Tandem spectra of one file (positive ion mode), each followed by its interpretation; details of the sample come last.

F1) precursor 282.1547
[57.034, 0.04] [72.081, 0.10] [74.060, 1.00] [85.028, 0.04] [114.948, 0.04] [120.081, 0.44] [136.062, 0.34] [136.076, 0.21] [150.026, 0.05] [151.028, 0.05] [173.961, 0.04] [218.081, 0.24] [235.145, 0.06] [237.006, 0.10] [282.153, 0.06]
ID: Low-mass fragments fit 136.062 C5H6N5+, 74.060 C3H8NO+, 72.081 C4H10N+. No formula scored well. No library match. RT = 102 s

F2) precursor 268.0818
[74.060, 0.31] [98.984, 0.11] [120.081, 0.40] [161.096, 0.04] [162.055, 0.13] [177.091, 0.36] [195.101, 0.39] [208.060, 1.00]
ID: Ion formula probably C12H14NO6+. This scan alone may not settle the call. RT = 103 s.
Fragment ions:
74.060: C3H8NO+ (C9H6O5 lost)
120.081: C8H10N+ (C4H4O6 lost)
161.096: C11H13O+ (CHNO5 lost)
162.055: C9H8NO2+ (C3H6O4 lost)
177.091: C11H13O2+ (CHNO4 lost)
208.060: C10H10NO4+ (C2H4O2 lost)
Ranked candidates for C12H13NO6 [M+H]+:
O=C(O)CCc1cc(O)c2n(c1=O)C(C(=O)O)CC2, p=12%
other, p=88%

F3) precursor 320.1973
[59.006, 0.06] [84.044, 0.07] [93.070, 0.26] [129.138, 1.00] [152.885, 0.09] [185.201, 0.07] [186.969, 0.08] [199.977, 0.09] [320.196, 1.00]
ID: Low-mass fragments fit 129.138 C7H17N2+, 93.070 C7H9+, 84.044 C4H6NO+. Ranked ion formulas (unconfirmed): C17H26N3O3+ (64% of fragment height). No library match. RT = 103 s

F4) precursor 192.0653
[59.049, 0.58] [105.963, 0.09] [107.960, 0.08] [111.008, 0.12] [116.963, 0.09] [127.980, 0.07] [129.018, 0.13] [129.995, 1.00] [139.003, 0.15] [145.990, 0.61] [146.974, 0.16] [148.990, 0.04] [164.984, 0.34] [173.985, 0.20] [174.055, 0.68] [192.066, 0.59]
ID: The ion is C10H10NO3+. This scan alone may not settle the call. RT = 103 s

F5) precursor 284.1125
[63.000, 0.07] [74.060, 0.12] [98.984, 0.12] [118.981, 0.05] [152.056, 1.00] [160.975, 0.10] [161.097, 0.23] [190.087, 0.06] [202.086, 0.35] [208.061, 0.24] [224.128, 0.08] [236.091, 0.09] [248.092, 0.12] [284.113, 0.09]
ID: The ion is C13H18NO6+. This scan alone may not settle the call. RT = 103 s

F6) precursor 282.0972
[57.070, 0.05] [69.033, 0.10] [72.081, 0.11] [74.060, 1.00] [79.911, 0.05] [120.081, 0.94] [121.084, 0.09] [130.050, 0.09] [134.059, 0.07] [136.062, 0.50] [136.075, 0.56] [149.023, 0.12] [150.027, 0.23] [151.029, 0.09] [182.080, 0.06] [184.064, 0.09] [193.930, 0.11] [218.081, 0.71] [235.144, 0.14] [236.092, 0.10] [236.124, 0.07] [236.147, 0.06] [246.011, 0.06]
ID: Ion formula probably C13H16NO6+. RT = 106 s.
Fragment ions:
57.070: C4H9+
69.033: C4H5O+
72.081: C4H10N+
74.060: C3H8NO+
120.081: C8H10N+ (C5H6O6 lost)
130.050: C5H8NO3+ (C8H8O3 lost)
134.059: C8H8NO+ (C5H8O5 lost)
136.075: C8H10NO+ (C5H6O5 lost)
149.023: C8H5O3+ (C5H11NO3 lost)
182.080: C9H12NO3+ (C4H4O3 lost)
218.081: C12H12NO3+ (CH2O2 + H2O lost)
236.092: C12H14NO4+ (CH2O2 lost)

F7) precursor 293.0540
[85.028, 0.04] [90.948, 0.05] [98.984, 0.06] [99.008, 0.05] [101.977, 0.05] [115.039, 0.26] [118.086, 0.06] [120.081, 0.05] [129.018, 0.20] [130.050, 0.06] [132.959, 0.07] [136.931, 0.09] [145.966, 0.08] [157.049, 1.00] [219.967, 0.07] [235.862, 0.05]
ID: Low-mass fragments fit 157.049 C7H9O4+, 130.050 C5H8NO3+, 129.018 C5H5O4+, 118.086 C5H12NO2+, 115.039 C5H7O3+, 99.008 C4H3O3+. No formula scored well. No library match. RT = 107 s

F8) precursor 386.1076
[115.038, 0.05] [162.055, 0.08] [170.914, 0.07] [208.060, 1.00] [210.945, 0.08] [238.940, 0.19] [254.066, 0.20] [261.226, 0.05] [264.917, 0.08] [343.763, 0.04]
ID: Ion formula probably C16H20NO10+. RT = 108 s.
Fragment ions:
115.038: C5H7O3+
162.055: C9H8NO2+
208.060: C10H10NO4+ (C6H10O6 lost)
254.066: C11H12NO6+ (C5H8O4 lost)

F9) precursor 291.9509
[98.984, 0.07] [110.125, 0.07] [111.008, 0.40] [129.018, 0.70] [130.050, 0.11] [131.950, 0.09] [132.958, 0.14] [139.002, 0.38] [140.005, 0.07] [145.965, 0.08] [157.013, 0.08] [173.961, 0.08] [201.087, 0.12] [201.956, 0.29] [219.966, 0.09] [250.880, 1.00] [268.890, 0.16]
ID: No formula scored well. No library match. RT = 109 s

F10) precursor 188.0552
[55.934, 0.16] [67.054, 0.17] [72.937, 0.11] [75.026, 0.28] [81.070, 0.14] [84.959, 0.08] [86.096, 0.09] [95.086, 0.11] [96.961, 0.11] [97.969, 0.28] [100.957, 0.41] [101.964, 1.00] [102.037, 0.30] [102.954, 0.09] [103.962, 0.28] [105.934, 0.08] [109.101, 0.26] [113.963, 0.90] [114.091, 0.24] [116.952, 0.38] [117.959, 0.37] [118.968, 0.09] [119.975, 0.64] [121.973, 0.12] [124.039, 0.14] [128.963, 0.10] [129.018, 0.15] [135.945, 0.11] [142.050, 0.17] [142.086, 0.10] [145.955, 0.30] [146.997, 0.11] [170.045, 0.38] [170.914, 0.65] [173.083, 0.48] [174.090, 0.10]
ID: The ion is C7H10NO5+. This scan alone may not settle the call. Much of the strong signal is not assigned to this ion. RT = 111 s

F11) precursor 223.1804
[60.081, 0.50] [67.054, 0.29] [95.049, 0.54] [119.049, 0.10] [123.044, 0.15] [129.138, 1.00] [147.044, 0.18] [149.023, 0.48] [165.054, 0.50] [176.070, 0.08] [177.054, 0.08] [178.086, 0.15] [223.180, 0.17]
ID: Likely formula C13H22N2O ([M+H]+, ion C13H23N2O+). This scan alone may not settle the call. RT = 111 s.
Fragment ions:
60.081: C3H10N+ (C10H13NO lost)
67.054: C5H7+ (C8H16N2O lost)
95.049: C6H7O+ (C7H16N2 lost)
119.049: C8H7O+ (C5H16N2 lost)
129.138: C7H17N2+ (C6H6O lost)
223.180: precursor
Ranked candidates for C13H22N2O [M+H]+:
Nigragillin, CC=CC=CC(=O)N1CC(C)N(C)CC1C, p=25%
1-(2,4,6-trimethylpiperazin-1-yl)hexa-2,4-dien-1-one, CC=CC=CC(=O)N1C(C)CN(C)CC1C, p=9%
other, p=66%

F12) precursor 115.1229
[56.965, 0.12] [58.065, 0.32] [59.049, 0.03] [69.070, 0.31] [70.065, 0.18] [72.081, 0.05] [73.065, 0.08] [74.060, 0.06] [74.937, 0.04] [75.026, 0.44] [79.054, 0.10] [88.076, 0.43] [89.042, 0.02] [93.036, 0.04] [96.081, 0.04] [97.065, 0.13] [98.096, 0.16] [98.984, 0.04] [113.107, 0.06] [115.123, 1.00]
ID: The ion is C6H15N2+. RT = 112 s

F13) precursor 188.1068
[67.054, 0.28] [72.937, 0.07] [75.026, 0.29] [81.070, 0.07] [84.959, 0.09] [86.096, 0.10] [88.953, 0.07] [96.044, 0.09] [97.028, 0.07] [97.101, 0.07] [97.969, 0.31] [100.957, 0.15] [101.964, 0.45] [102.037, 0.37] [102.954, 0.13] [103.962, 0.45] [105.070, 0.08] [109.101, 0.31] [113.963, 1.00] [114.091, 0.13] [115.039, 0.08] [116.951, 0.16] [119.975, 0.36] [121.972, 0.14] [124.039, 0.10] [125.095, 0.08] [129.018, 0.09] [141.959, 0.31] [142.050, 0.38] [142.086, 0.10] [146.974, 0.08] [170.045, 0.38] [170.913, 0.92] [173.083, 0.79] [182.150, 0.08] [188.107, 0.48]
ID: Low-mass fragments fit 109.101 C8H13+, 96.044 C5H6NO+, 81.070 C6H9+, 67.054 C5H7+. No formula scored well. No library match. RT = 112 s

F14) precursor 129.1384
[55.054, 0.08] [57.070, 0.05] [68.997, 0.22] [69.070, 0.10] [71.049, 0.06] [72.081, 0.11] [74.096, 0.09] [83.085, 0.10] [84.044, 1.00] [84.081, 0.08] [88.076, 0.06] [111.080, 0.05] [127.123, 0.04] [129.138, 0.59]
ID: Ion formula probably C7H17N2+. Much of the strong signal is not assigned to this ion. RT = 113 s

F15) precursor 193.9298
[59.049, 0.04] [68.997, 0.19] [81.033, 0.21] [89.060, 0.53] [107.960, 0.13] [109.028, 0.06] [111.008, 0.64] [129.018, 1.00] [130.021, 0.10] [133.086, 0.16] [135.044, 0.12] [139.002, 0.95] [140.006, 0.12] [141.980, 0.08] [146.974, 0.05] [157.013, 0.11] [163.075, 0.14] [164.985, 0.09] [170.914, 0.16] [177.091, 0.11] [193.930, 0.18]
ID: No formula scored well. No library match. RT = 113 s

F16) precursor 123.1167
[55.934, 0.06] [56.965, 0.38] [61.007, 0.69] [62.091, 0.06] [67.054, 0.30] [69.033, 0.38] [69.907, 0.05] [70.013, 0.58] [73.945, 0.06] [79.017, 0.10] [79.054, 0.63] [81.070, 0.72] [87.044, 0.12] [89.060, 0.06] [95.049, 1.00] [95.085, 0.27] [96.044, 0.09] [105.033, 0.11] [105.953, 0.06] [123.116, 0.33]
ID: Ion formula probably C9H15+. May be an in-source fragment. RT = 114 s

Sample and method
The study covers: Aspergillaceae sp., Meruliaceae sp.
Mass spectrometer: Q Exactive Plus
Preparation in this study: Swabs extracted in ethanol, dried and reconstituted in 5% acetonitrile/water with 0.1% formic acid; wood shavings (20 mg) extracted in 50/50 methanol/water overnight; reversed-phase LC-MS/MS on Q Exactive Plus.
This injection: material: surface swab of wetted wood coupon (microbial growth); extract: ethanol swab extract; method: reverse phase LC-MS/MS, Q Exactive Plus
Title: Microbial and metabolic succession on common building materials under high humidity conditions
